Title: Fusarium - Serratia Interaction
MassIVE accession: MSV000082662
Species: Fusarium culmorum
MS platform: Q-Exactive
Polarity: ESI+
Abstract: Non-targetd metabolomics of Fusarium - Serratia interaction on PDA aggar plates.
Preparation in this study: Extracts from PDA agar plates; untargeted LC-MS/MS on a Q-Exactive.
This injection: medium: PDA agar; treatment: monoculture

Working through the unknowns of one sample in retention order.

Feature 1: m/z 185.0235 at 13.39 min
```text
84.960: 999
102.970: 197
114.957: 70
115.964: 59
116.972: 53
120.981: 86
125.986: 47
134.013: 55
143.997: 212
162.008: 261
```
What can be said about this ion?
Likely calcium adduct ion: CaC5H9N2O3+.

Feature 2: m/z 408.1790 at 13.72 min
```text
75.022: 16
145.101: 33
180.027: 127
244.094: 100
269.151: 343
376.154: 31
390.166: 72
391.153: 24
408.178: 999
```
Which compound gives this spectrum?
C22H27NNaO5+; most likely C22H27NO5 as [M+Na]+. No structure assigned.
Peaks:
  408.178 precursor
  391.153 C22H24NaO5+ (NH3 lost)
  390.166 C22H25NNaO4+ (H2O lost)
  376.154 C21H23NNaO4+ (CH4O lost)
  269.151 C16H22NaO2+
  244.094 C12H15NNaO3+
  180.027 C6H7NNaO4+
  145.101 C11H13+

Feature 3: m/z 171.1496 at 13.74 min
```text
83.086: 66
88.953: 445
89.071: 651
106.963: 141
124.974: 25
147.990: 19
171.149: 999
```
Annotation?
C9H19N2O+; most likely C9H18N2O as [M+H]+. No structure assigned.
Peaks:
  171.149 precursor
  89.071 C3H9N2O+ (C6H10 lost)
  83.086 C6H11+ (C3H8N2O lost)

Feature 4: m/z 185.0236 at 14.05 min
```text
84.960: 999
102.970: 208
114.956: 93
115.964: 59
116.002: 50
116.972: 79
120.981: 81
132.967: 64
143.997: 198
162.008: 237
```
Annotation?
Likely calcium adduct ion: CaC5H9N2O3+.

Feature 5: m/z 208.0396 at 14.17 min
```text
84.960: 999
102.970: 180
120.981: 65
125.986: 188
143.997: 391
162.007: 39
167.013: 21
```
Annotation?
Likely calcium adduct ion: CaC7H10N3O2+.

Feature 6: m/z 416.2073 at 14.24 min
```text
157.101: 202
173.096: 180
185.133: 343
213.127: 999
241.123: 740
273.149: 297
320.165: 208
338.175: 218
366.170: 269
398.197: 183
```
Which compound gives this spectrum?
[M+H]+ of C23H29NO6; a weak lead is CC=C(C=C(C)C=C(C)C=CC=C(C)C(=O)C1C(=O)NC2(O)CCOC12)C(=O)OC or something close to it. Class: Prenol lipids.
Peaks:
  398.197 C23H28NO5+ (H2O lost)
  366.170 C22H24NO4+ (CH6O2 lost)
  338.175 C21H24NO3+ (C2H6O3 lost)
  320.165 C21H22NO2+ (C2H8O4 lost)
  273.149 C17H21O3+
  241.123 C16H17O2+
  213.127 C15H17O+
  185.133 C14H17+
  173.096 C12H13O+
  157.101 C12H13+
Candidates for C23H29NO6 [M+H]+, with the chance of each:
  CC=C(C=C(C)C=C(C)C=CC=C(C)C(=O)C1C(=O)NC2(O)CCOC12)C(=O)OC: 0.35
  none of these: 0.65

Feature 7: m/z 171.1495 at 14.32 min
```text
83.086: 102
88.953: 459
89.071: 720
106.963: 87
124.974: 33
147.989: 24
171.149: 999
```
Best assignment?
C9H19N2O+; most likely C9H18N2O as [M+H]+. No structure assigned.
Peaks:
  171.149 precursor
  89.071 C3H9N2O+ (C6H10 lost)
  83.086 C6H11+ (C3H8N2O lost)

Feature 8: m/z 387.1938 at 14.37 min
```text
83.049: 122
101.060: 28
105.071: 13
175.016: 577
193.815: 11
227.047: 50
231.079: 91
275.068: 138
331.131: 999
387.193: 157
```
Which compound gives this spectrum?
Precursor loses C4H8 to 331.131. Formula candidates: C19H32O6P+ 0.51. The first would be C19H31O6P as [M+H]+. If C19H32O6P+: assigned ions: 331.131 C15H24O6P+, 275.068 C11H16O6P+, 231.079 C10H16O4P+, 227.047 C10H12O4P+, 175.016 C6H8O4P+, 83.049 C5H7O+.

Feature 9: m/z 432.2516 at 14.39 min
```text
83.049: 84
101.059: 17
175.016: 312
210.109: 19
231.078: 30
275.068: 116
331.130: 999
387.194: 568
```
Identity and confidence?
Precursor loses C2H7N to 387.194. Formula candidates: C21H39NO6P+ 0.55. The first would be C21H38NO6P as [M+H]+. If C21H39NO6P+: fragments: 387.194 C19H32O6P+, 331.130 C15H24O6P+, 275.068 C11H16O6P+, 175.016 C6H8O4P+, 83.049 C5H7O+.

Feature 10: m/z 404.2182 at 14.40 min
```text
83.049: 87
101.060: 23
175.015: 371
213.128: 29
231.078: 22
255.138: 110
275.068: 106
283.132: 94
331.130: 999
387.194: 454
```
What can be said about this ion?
Likely metal adduct ion.

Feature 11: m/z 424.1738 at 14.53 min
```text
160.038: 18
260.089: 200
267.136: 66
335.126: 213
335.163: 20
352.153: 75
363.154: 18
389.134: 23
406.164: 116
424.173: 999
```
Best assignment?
C22H27NNaO6+; most likely C22H27NO6 as [M+Na]+. No structure assigned.
Peaks:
  424.173 precursor
  406.164 C22H25NNaO5+ (H2O lost)
  335.126 C19H20NaO4+ (C3H7NO2 lost)
  267.136 C16H20NaO2+
  260.089 C12H15NNaO4+

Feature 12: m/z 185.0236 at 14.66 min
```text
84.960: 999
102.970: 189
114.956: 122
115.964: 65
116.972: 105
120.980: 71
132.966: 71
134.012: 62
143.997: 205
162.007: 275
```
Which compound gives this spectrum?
Likely calcium adduct ion: CaC5H9N2O3+.

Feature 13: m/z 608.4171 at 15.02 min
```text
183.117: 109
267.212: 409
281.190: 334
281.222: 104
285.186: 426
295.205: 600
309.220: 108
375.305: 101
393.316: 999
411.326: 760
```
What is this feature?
Ion formula probably C34H58NO8+.
Peaks:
  411.326 C28H43O2+
  309.220 C22H29O+
  295.205 C21H27O+
  285.186 C19H25O2+
  281.190 C20H25O+
  267.212 C20H27+
  183.117 C14H15+

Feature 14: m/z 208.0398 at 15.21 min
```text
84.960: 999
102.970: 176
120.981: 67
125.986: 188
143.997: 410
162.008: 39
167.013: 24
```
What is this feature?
Likely calcium adduct ion: CaC7H10N3O2+.

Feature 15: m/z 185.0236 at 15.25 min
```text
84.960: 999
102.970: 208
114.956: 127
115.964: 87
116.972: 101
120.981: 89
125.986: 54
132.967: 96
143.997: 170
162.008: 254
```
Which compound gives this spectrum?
Likely calcium adduct ion: CaC5H9N2O3+.

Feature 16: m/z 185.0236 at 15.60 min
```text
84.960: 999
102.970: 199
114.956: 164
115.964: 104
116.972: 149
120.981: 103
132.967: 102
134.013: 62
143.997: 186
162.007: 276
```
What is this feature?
Likely calcium adduct ion: CaC5H9N2O3+.

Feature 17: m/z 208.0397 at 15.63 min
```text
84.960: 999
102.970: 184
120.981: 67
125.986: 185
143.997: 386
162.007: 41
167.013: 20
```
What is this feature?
Likely calcium adduct ion: CaC7H10N3O2+.

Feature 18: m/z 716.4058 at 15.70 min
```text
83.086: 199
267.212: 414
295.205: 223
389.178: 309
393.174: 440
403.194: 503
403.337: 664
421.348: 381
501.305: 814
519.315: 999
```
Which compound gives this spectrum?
Low-mass fragments fit 83.086 C6H11+.

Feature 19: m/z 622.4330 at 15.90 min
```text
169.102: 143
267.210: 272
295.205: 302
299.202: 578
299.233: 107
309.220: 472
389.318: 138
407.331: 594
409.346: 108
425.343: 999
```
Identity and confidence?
Ion formula probably C35H60NO8+.
Peaks:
  425.343 C29H45O2+
  409.346 C29H45O+
  309.220 C22H29O+
  299.202 C20H27O2+
  295.205 C21H27O+
  267.210 C20H27+
  169.102 C13H13+

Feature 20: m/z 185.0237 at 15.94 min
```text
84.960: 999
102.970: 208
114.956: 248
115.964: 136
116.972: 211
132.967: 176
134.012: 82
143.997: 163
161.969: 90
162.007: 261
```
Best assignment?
Likely inorganic or metal-containing ion.

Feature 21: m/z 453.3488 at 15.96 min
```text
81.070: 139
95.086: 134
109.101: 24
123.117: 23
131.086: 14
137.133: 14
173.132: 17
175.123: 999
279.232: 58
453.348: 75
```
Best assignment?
Ion formula probably C29H45N2O2+.
Peaks:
  453.348 precursor
  279.232 C18H31O2+
  175.123 C11H15N2+
  95.086 C7H11+
  81.070 C6H9+

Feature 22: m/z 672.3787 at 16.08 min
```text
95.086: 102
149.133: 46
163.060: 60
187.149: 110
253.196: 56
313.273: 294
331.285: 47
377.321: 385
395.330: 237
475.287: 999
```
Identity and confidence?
Ion formula probably C34H58NO10S+.
Peaks:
  475.287 C28H43O4S+
  395.330 C28H43O+
  377.321 C28H41+
  331.285 C19H39O4+
  313.273 C19H37O3+
  253.196 C19H25+
  187.149 C14H19+
  163.060 C6H11O5+
  149.133 C11H17+
  95.086 C7H11+

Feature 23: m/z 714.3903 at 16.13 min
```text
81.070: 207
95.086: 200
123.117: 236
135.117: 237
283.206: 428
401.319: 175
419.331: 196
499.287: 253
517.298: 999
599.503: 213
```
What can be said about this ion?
Low-mass fragments fit 135.117 C10H15+, 123.117 C9H15+, 95.086 C7H11+, 81.070 C6H9+.

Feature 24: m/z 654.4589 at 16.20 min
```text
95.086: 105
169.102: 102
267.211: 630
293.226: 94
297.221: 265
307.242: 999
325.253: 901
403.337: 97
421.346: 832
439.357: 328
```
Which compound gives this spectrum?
Low-mass fragments fit 169.102 C13H13+, 95.086 C7H11+.

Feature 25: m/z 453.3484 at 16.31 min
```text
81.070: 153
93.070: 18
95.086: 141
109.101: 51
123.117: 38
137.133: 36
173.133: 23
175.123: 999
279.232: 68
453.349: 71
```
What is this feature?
Ion formula probably C29H45N2O2+.
Peaks:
  453.349 precursor
  279.232 C18H31O2+
  175.123 C11H15N2+
  109.101 C8H13+
  95.086 C7H11+
  81.070 C6H9+

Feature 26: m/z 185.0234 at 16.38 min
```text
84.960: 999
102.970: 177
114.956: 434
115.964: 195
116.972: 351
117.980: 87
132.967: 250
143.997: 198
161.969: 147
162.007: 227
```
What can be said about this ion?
Likely inorganic or metal-containing ion.

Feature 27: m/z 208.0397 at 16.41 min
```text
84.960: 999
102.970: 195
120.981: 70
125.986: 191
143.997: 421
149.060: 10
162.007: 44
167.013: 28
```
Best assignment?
Likely calcium adduct ion: CaC7H10N3O2+.

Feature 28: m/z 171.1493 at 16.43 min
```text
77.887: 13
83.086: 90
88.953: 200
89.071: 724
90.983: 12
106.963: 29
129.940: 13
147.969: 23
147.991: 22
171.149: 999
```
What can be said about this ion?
C9H19N2O+; most likely C9H18N2O as [M+H]+. No structure assigned. This scan alone may not settle the call.
Peaks:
  171.149 precursor
  89.071 C3H9N2O+ (C6H10 lost)
  83.086 C6H11+ (C3H8N2O lost)
Candidates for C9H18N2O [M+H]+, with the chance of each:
  2-amino-N-cyclohexylpropanamide, CC(N)C(=O)NC1CCCCC1: 0.13
  1-Cyclohexyl-3-ethylurea, CCNC(=O)NC1CCCCC1: 0.06
  none of these: 0.81

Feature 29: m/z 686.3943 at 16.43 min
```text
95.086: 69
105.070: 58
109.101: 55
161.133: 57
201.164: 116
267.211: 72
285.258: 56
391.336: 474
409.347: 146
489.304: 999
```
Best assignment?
C35H60NO10S+; most likely C35H56O10S as [M+NH4]+. No structure assigned.
Peaks:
  489.304 C29H45O4S+
  409.347 C29H45O+
  391.336 C29H43+
  285.258 C21H33+
  267.211 C20H27+
  201.164 C15H21+
  161.133 C12H17+
  109.101 C8H13+
  105.070 C8H9+
  95.086 C7H11+

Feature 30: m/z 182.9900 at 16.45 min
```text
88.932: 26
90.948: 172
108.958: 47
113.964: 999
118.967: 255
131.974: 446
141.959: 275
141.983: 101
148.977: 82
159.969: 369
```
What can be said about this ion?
Likely inorganic or metal-containing ion.

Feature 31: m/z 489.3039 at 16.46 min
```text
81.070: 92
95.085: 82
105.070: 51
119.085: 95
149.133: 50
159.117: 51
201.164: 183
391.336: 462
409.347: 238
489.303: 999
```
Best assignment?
Precursor loses SO3 to 409.347. Low-mass fragments fit 159.117 C12H15+, 149.133 C11H17+, 119.085 C9H11+, 105.070 C8H9+, 95.085 C7H11+, 81.070 C6H9+. Formula candidates: C29H45O4S+ 0.42.

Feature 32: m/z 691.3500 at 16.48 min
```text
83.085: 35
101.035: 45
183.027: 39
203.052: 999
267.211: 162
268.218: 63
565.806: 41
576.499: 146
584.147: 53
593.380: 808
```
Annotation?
Ion formula probably C35H56NaO10S+. This ion alone may not settle the call.
Peaks:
  593.380 C35H54NaO6+ (H2O4S lost)

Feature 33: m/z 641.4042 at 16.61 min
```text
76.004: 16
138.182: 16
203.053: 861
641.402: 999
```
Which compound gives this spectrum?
Ion formula probably C36H58NaO8+.
Peaks:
  641.402 precursor
  203.053 C6H12NaO6+
Candidates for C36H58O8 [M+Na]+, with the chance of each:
  CC(C)=CCCC(C)(OC1OC(CO)C(O)C(O)C1O)C1CCC2(C)C1C(=O)CC1C3(C)CCC(=O)C(C)(C)C3CCC12C: 0.26
  none of these: 0.74

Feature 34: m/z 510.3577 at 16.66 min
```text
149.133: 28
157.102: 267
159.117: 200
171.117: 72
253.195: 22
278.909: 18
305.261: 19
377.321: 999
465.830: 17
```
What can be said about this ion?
Ion formula probably C32H48NO4+.
Peaks:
  377.321 C28H41+
  171.117 C13H15+
  159.117 C12H15+
  157.102 C12H13+
